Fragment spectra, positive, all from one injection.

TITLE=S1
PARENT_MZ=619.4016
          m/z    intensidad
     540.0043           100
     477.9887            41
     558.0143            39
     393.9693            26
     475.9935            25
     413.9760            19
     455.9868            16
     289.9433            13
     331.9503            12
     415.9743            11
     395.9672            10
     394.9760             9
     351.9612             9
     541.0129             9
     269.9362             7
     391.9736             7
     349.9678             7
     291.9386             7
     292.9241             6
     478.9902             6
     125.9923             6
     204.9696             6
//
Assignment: Tentative composition C30H60NaO11+. Some main peaks are unassigned, so the spectrum may be mixed. Retention 306 s.

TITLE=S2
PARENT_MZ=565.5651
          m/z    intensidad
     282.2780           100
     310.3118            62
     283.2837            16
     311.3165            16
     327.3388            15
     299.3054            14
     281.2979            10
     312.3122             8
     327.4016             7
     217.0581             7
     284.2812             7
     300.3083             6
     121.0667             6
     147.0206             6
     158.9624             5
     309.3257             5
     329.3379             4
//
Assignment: [M+H]+ of C36H72N2O2; probably N-[2-(hexadecanoylamino)ethyl]octadecanamide, CCCCCCCCCCCCCCCCCC(=O)NCCNC(=O)CCCCCCCCCCCCCCC or a near isomer. Confidence 0.72. Retention 470 s.
Possible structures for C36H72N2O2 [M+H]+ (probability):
- N-[2-(hexadecanoylamino)ethyl]octadecanamide, CCCCCCCCCCCCCCCCCC(=O)NCCNC(=O)CCCCCCCCCCCCCCC 72%
- not listed 28%
Assigned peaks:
- 327.3388 C20H43N2O+
- 310.3118 C20H40NO+
- 309.3257 C20H41N2+
- 299.3054 C18H39N2O+
- 282.2780 C18H36NO+

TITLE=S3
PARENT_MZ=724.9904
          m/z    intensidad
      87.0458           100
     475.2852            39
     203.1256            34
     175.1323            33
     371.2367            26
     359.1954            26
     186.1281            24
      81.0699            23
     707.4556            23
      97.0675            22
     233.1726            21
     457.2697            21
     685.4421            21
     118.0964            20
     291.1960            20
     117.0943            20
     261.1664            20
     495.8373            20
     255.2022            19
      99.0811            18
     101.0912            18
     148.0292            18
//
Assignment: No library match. No confident formula. Fragments with one fitting formula: 99.0811 C6H11O+, 81.0699 C6H9+. Retention 506 s.

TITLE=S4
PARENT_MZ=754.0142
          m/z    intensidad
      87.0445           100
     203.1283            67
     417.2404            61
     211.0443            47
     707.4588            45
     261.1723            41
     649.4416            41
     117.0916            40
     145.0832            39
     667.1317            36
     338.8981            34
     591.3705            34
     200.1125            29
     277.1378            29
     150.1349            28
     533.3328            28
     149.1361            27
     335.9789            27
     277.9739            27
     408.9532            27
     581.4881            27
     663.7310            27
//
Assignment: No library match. No confident formula. Fragments with one fitting formula: 117.0916 C6H13O2+, 87.0445 C4H7O2+. Retention 514 s.

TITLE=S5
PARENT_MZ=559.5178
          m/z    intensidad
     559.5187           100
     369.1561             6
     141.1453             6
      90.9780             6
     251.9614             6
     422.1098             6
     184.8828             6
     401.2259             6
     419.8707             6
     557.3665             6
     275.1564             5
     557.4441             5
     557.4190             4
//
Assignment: Ion formula C34H68N2NaO2+; adduct and structure open. This ion alone may not settle the call. Retention 516 s.

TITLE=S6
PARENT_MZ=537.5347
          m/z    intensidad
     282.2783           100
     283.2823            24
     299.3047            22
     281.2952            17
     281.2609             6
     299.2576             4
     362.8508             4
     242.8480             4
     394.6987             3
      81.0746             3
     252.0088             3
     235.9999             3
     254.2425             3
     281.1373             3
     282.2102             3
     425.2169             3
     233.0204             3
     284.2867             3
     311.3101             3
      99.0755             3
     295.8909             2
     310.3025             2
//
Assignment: Tentative composition C34H69N2O2+. This scan alone may not settle the call. Confidence 0.71. Retention 516 s.
Possible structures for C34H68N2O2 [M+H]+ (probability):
- N-[2-(hexadecanoylamino)ethyl]hexadecanamide, CCCCCCCCCCCCCCCC(=O)NCCNC(=O)CCCCCCCCCCCCCCC 25%
- 2-hexyl-N-[2-(2-hexyldecanoylamino)ethyl]decanamide, CCCCCCCCC(CCCCCC)C(=O)NCCNC(=O)C(CCCCCC)CCCCCCCC 3%
- not listed 72%
Assigned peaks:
- 299.3047 C18H39N2O+
- 282.2783 C18H36NO+
- 281.2952 C18H37N2+

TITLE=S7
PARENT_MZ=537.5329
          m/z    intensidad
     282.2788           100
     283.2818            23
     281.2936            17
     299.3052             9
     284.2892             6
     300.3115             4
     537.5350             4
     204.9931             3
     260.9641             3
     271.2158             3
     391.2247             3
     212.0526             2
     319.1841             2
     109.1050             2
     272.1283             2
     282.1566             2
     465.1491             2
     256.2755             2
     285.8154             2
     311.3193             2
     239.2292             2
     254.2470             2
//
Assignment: Tentative composition C34H69N2O2+. This scan alone may not settle the call. Confidence 0.69. Retention 517 s.
Possible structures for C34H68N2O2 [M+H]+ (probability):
- N-[2-(hexadecanoylamino)ethyl]hexadecanamide, CCCCCCCCCCCCCCCC(=O)NCCNC(=O)CCCCCCCCCCCCCCC 25%
- 2-hexyl-N-[2-(2-hexyldecanoylamino)ethyl]decanamide, CCCCCCCCC(CCCCCC)C(=O)NCCNC(=O)C(CCCCCC)CCCCCCCC 3%
- not listed 72%
Assigned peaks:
- 537.5350 C34H69N2O2+ precursor
- 299.3052 C18H39N2O+
- 282.2788 C18H36NO+
- 281.2936 C18H37N2+

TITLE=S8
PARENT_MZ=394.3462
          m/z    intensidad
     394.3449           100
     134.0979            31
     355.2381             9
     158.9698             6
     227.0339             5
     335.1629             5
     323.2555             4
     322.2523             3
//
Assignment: Ion formula C28H44N+; adduct and structure open. This scan alone may not settle the call. Retention 534 s.

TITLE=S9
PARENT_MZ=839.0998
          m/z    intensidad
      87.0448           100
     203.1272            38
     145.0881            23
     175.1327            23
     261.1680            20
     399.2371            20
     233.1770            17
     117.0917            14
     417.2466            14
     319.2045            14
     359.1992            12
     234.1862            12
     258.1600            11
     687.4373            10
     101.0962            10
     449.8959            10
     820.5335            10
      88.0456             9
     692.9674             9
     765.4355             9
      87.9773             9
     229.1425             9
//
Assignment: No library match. No confident formula. Fragments with one fitting formula: 117.0917 C6H13O2+, 87.0448 C4H7O2+. Retention 535 s.

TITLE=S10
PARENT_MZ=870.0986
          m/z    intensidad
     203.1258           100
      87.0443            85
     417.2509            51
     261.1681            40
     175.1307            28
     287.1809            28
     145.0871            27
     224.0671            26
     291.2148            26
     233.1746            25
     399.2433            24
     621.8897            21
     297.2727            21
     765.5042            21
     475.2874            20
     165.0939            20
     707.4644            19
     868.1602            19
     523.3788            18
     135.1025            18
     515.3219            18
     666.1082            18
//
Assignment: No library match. No confident formula. Fragments with one fitting formula: 135.1025 C6H15O3+, 87.0443 C4H7O2+. Retention 542 s.

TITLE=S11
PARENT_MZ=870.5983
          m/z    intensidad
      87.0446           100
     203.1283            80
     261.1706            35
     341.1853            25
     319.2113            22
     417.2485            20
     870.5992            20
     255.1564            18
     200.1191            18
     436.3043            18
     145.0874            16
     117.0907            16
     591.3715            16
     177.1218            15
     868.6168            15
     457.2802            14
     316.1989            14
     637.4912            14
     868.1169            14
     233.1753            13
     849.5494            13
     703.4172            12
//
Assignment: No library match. No confident formula. Fragments with one fitting formula: 87.0446 C4H7O2+. Retention 543 s.

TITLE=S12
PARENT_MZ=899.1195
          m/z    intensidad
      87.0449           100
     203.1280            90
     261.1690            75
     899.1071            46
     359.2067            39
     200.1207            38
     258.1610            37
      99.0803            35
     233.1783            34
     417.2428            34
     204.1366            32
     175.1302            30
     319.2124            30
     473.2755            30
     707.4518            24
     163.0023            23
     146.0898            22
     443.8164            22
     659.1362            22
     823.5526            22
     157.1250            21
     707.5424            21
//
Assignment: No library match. No confident formula. Fragments with one fitting formula: 87.0449 C4H7O2+. Retention 550 s.

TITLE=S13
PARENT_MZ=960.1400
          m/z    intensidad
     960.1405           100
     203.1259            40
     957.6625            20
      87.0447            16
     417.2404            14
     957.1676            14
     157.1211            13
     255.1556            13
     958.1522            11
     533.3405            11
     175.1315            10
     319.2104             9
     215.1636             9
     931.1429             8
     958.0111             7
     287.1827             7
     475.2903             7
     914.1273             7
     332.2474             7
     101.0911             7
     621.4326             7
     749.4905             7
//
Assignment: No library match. No confident formula. Fragments with one fitting formula: 87.0447 C4H7O2+. Retention 569 s.

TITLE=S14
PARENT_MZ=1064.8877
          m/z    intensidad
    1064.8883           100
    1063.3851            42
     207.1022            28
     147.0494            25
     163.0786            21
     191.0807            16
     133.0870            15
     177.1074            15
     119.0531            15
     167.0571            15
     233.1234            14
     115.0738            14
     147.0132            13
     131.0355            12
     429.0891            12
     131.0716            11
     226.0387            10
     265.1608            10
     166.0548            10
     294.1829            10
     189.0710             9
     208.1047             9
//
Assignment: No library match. No confident formula. Fragments with one fitting formula: 133.0870 C6H13O3+. Retention 574 s.

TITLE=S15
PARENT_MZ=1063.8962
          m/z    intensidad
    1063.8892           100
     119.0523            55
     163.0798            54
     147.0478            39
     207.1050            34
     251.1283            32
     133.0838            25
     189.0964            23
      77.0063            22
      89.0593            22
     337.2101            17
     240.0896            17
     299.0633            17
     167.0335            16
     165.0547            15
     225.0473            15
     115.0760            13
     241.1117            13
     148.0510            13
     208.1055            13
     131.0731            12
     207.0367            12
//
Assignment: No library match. No confident formula. Fragments with one fitting formula: 115.0760 C6H11O2+, 89.0593 C4H9O2+. Retention 577 s.

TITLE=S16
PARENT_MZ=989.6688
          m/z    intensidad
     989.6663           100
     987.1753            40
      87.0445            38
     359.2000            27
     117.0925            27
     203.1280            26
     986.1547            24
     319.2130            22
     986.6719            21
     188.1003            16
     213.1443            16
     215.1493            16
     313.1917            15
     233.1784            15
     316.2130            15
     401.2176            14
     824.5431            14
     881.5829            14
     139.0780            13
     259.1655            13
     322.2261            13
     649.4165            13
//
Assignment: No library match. No confident formula. Fragments with one fitting formula: 87.0445 C4H7O2+. Retention 578 s.

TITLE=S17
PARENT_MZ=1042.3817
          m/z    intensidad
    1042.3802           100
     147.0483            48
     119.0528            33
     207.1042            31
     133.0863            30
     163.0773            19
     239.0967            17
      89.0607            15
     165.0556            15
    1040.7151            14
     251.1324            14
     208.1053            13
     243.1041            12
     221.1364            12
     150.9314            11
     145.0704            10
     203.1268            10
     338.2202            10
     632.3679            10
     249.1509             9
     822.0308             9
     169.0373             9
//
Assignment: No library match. No confident formula. Fragments with one fitting formula: 133.0863 C6H13O3+, 89.0607 C4H9O2+. Retention 582 s.

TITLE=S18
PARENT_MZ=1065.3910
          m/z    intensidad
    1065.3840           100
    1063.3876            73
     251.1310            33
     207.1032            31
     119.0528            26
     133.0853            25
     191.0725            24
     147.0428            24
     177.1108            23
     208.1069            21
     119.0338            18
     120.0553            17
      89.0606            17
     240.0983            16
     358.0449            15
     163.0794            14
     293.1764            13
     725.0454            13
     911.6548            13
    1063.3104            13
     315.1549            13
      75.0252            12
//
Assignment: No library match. No confident formula. Fragments with one fitting formula: 120.0553 C6H6N3+, 89.0606 C4H9O2+. Retention 584 s.

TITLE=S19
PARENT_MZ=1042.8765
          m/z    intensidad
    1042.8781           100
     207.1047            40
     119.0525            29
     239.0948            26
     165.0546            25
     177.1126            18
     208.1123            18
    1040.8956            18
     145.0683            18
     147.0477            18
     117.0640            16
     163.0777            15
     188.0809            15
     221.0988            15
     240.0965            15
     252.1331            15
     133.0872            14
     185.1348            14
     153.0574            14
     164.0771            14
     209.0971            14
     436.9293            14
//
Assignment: Tentative composition C57H120NO14+. This scan alone may not settle the call. Retention 587 s.

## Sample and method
Species: Homo sapiens
Instrument: maXis
Material: axilla skin swab
Treatment: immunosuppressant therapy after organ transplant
Extract: methanol 100%
Time: clinic visit
Clinical group: transplant recipients, chronic illness
Method: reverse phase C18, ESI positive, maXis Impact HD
Side: Left
Project: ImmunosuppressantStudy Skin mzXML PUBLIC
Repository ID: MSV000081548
